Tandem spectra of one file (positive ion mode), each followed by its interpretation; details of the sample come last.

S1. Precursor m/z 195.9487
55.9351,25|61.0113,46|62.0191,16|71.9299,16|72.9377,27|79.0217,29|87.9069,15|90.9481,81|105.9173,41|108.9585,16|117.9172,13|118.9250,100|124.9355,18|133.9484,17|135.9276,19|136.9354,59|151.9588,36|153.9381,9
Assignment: Reads as inorganic or metal-containing ion. Confidence 0.80. Observed at 1.2 min.

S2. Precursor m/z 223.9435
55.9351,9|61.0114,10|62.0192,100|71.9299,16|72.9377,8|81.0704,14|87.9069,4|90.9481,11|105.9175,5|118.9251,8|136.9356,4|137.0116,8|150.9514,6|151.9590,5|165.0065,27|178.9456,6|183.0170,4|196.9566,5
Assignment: Reads as inorganic or metal-containing ion. Confidence 0.80. Observed at 1.2 min.

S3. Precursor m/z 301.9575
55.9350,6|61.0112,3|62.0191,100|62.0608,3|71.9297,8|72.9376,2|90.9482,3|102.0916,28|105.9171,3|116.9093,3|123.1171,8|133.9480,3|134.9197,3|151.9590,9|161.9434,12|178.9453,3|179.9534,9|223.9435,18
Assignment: Reads as inorganic or metal-containing ion. Confidence 0.80. Observed at 1.2 min.

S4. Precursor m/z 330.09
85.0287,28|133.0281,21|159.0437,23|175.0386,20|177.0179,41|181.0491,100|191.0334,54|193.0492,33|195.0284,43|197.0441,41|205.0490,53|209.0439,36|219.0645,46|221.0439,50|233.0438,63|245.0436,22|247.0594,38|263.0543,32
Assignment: Probably not a sample metabolite as such: calcium adduct ion, CaC9H24NO7S+. Confidence 0.79. Observed at 1.2 min.

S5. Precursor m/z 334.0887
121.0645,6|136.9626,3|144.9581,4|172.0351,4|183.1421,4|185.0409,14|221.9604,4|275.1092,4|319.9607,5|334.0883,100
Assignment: Small ions: 121.0645 C8H9O+. Observed at 1.2 min.

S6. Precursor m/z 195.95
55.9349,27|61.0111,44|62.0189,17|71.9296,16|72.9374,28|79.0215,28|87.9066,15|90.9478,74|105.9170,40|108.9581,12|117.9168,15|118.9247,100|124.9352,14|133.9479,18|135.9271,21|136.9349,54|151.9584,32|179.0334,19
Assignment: Reads as inorganic or metal-containing ion. Confidence 0.80. Observed at 1.2 min.

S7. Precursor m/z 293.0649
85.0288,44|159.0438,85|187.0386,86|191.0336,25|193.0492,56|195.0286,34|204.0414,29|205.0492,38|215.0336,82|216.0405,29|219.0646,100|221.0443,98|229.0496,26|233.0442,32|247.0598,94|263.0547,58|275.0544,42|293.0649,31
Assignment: Small ions: 85.0288 C4H5O2+. Observed at 1.2 min.

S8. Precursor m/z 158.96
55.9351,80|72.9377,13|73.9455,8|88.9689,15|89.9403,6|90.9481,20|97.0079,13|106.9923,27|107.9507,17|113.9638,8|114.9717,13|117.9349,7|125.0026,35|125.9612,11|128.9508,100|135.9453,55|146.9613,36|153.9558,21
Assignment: Reads as inorganic or metal-containing ion. Confidence 0.80. Observed at 1.2 min.

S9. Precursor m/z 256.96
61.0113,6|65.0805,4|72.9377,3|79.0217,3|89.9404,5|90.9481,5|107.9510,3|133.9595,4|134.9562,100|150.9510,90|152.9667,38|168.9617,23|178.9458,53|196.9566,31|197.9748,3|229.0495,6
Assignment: Reads as inorganic or metal-containing ion. Confidence 0.80. Observed at 1.2 min.

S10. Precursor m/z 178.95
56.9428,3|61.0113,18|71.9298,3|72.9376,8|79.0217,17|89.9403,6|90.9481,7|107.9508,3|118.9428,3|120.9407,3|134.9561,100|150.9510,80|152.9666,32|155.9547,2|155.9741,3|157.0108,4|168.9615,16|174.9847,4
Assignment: Reads as inorganic or metal-containing ion. Confidence 0.80. Observed at 1.3 min.

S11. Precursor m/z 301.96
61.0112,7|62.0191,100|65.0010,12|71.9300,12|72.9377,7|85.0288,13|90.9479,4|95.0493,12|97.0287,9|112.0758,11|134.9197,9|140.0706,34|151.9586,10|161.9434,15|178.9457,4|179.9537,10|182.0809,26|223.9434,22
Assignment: Reads as inorganic or metal-containing ion. A better scan would help confirm this. Confidence 0.78. Observed at 1.3 min.

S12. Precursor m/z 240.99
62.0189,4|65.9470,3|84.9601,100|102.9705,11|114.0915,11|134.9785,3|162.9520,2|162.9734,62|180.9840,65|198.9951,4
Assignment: Reads as inorganic or metal-containing ion. Confidence 0.80. Observed at 1.3 min.

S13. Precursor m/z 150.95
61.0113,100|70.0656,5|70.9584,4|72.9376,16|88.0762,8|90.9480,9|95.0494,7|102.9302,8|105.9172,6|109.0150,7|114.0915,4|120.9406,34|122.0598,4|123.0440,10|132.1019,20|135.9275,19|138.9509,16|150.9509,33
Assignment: Reads as inorganic or metal-containing ion. Confidence 0.80. Observed at 1.3 min.

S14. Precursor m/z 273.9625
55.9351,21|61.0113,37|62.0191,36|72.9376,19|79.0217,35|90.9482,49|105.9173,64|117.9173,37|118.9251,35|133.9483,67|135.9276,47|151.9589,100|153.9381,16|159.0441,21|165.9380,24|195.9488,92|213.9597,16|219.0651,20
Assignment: Reads as inorganic or metal-containing ion. Confidence 0.80. Observed at 1.3 min.

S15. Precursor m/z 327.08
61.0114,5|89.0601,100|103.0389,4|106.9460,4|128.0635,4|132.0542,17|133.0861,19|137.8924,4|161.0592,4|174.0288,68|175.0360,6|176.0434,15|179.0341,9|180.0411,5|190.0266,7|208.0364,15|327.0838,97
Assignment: Small ions: 89.0601 C4H9O2+. Possible markers: 89.0601 (polyethylene glycol unit). Observed at 1.3 min.

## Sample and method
Sample origin: Euphorbiaceae
MS platform: Q-Exactive Plus
Preparation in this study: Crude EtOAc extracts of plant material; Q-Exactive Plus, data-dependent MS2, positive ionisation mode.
Extract: ethyl acetate
Material: plant crude extract
Setting: New Caledonia
Method: Q-Exactive Plus, ddMS2, positive mode
Study: New Caledonian Euphorbiaceae part1
Keywords: euphorbiaceae, new-caledonia
